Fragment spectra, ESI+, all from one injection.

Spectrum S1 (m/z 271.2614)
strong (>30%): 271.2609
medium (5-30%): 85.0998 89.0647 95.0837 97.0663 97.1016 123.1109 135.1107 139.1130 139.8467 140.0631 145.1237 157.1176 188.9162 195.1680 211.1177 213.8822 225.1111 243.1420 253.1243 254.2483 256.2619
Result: Tentative composition C17H35O2+. RT = 8.1 min

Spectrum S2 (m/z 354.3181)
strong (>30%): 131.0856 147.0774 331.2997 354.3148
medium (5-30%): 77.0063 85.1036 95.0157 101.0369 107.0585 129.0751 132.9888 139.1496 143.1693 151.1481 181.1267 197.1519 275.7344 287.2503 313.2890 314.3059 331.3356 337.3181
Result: Low-mass fragments fit 151.1481 C11H19+, 131.0856 C10H11+. RT = 8.2 min

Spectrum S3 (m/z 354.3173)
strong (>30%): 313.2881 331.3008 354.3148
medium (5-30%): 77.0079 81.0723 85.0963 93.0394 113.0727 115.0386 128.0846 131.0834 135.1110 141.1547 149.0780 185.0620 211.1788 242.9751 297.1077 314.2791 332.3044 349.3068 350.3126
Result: Low-mass fragments fit 115.0386 C5H7O3+. RT = 8.2 min

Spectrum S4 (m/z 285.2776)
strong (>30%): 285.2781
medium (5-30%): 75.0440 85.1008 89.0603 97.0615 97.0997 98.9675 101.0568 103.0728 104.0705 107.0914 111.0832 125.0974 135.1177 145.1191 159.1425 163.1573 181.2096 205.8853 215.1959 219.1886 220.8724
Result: The ion is C18H37O2+. RT = 8.3 min

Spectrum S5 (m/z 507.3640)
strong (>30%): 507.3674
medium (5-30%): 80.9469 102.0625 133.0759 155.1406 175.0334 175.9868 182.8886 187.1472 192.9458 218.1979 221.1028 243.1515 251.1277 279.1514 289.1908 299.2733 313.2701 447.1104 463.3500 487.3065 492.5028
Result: Tentative composition C28H52NaO6+. This spectrum alone may not be enough to confirm it. RT = 8.4 min

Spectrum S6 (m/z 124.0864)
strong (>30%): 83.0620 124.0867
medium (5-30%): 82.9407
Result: Tentative composition C6H10N3+. A better scan would help confirm this. RT = 8.5 min

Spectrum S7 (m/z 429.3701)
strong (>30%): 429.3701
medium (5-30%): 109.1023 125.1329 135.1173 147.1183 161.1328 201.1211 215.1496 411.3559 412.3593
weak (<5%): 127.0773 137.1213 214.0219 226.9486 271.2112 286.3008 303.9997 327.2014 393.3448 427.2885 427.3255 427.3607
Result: Tentative composition C29H49O2+. RT = 8.7 min

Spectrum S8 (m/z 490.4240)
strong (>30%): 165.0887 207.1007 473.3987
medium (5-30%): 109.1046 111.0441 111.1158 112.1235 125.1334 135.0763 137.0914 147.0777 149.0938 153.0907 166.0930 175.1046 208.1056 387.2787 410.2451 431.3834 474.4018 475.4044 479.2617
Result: Losses from the precursor: NH3 to 473.3987. Low-mass fragments fit 111.1158 C8H15+, 111.0441 C6H7O2+. RT = 8.8 min

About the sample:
Organism: Homo sapiens
Instrument: maXis
Material: skin swab, index finger
Clinical group: healthy
Method: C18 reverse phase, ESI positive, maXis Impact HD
Extract: ethanol-water (1:1)
Dataset: Forensic study, swabs of hands and objects, 80 volunteers.
